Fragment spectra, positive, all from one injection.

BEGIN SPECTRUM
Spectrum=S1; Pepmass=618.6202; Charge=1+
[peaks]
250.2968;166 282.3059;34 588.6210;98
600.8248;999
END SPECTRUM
Composition C41H80NO2+; not identified further. A better scan would help confirm this. Much of the strong signal is not assigned to this ion. Elutes at 1506 s.

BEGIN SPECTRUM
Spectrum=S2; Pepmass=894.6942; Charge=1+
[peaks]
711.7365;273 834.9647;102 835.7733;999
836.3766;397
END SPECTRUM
Best ion formula, uncertain: C50H98NNaO8P+. This ion alone may not settle the call. Much of the strong signal is not assigned to this ion. Elutes at 1515 s.

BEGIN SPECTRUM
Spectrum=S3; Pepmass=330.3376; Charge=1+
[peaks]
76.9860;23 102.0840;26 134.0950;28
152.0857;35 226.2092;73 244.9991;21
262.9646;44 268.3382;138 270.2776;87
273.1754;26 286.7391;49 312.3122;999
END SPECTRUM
Best ion formula, uncertain: C20H44NO2+. Much of the strong signal is not assigned to this ion. Elutes at 1530 s.

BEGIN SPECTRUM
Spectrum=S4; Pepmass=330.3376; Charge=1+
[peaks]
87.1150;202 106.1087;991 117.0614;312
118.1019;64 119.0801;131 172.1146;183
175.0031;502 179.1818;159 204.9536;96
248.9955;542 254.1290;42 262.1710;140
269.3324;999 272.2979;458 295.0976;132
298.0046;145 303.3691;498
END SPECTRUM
Best ion formula, uncertain: C20H44NO2+. Much of the strong signal is not assigned to this ion. Elutes at 1520 s.

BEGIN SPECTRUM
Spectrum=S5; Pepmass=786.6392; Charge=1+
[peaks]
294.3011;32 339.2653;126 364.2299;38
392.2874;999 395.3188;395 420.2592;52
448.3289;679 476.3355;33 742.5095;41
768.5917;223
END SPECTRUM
Best ion formula, uncertain: C45H89NO7P+. Elutes at 1502 s.

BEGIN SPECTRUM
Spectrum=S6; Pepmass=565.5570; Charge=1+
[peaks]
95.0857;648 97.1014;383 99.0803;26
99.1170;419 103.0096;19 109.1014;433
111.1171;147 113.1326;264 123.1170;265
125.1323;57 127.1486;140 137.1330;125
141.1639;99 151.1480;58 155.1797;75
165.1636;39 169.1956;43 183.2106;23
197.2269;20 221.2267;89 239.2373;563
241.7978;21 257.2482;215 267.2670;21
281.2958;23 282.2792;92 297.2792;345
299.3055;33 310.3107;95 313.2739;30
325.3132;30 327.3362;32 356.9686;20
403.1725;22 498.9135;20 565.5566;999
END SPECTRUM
Best ion formula, uncertain: C37H73O3+. This ion alone may not settle the call. Estimated probability 0.55. Elutes at 1516 s.
Annotated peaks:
- 95.0857: C7H11+
- 97.1014: C7H13+
- 99.0803: C6H11O+
- 99.1170: C7H15+
- 109.1014: C8H13+
- 111.1171: C8H15+
- 113.1326: C8H17+
- 123.1170: C9H15+
- 125.1323: C9H17+
- 127.1486: C9H19+
- 137.1330: C10H17+
- 141.1639: C10H21+
- 151.1480: C11H19+
- 155.1797: C11H23+
- 165.1636: C12H21+
- 169.1956: C12H25+
- 221.2267: C16H29+
- 239.2373: C16H31O+
- 257.2482: C16H33O2+
- 297.2792: C19H37O2+
- 313.2739: C19H37O3+
- 565.5566: precursor

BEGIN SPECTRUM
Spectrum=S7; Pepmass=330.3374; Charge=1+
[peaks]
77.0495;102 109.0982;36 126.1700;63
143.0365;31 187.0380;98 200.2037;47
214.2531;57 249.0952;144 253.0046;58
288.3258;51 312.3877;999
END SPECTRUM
Composition C20H44NO2+; not identified further. Much of the strong signal is not assigned to this ion. Elutes at 1511 s.

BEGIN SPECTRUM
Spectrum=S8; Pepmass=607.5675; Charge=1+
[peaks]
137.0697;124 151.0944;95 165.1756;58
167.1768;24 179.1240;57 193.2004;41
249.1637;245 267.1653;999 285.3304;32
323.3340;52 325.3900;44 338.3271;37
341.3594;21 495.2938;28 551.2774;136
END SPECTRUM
Composition C39H75O4+; not identified further. A better scan would help confirm this. Much of the strong signal is not assigned to this ion. Elutes at 1512 s.

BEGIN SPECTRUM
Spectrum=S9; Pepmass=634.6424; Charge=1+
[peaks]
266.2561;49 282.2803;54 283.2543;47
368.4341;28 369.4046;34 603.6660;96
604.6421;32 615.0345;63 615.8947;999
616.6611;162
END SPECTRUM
Best ion formula, uncertain: C42H82NO2+. What was isolated is the M+2 isotope of that ion. Elutes at 1529 s.

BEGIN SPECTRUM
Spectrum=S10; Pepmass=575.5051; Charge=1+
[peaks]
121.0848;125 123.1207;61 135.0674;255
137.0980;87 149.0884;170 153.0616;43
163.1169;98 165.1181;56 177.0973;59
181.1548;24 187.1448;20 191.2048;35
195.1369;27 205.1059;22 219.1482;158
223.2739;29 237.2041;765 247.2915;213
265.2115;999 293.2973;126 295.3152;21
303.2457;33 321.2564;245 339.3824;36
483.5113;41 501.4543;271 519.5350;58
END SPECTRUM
Best ion formula, uncertain: C37H67O4+. A better scan would help confirm this. Much of the strong signal is not assigned to this ion. Elutes at 1533 s.

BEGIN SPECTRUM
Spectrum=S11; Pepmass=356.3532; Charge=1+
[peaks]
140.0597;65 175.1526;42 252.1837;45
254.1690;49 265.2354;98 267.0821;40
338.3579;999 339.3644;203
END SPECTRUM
Composition C22H46NO2+; not identified further. Much of the strong signal is not assigned to this ion. Elutes at 1518 s.

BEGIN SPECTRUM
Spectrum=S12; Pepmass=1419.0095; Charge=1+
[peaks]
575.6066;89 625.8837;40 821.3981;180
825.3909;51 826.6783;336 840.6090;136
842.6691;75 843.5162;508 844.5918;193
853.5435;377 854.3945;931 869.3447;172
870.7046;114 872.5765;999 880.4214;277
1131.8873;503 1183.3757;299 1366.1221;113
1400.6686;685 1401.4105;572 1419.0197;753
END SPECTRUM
Best ion formula, uncertain: C77H146NO17P2+. Much of the strong signal is not assigned to this ion. Elutes at 1512 s.

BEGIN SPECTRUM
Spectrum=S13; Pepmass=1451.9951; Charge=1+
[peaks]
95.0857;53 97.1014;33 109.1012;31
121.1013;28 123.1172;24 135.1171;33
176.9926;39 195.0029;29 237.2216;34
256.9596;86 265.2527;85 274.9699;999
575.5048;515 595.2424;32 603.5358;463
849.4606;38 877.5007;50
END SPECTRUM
Ion C79H146NaO17P2+, likely [M+Na]+ of C79H146O17P2; structure open. Estimated probability 0.79. Elutes at 1531 s.
Annotated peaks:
- 95.0857: C7H11+
- 256.9596: C3H8NaO8P2+
- 265.2527: C18H33O+
- 274.9699: C3H10NaO9P2+

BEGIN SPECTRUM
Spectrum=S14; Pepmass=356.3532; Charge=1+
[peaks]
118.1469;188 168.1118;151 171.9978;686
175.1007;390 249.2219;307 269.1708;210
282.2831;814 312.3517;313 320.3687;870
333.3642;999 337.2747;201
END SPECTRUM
Best ion formula, uncertain: C22H46NO2+. Much of the strong signal is not assigned to this ion. Elutes at 1507 s.

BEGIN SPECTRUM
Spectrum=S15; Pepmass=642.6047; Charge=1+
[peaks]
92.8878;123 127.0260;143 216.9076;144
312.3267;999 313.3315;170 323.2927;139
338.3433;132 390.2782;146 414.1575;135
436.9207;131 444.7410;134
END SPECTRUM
Composition C39H80NO5+; not identified further. Elutes at 1515 s.

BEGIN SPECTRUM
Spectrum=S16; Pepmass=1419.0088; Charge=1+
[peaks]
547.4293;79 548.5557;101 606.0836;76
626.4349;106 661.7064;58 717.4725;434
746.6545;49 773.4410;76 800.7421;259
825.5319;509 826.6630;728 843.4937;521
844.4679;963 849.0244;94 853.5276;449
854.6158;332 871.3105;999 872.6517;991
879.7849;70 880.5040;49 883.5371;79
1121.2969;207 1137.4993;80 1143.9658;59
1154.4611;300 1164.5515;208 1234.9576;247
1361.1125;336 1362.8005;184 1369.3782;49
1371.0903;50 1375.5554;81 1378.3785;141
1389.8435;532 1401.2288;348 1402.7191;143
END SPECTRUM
Best ion formula, uncertain: C77H146NO17P2+. Much of the strong signal is not assigned to this ion. Elutes at 1523 s.

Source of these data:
Organism or sample type: Homo sapiens
Mass spectrometer: LTQ Orbitrap Velos
Study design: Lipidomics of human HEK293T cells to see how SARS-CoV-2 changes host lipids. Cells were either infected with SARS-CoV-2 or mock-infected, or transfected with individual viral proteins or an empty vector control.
Strain: HEK293T
Material: cells
Time: 48 h
Treatment: viral protein orf9c plasmid
Title: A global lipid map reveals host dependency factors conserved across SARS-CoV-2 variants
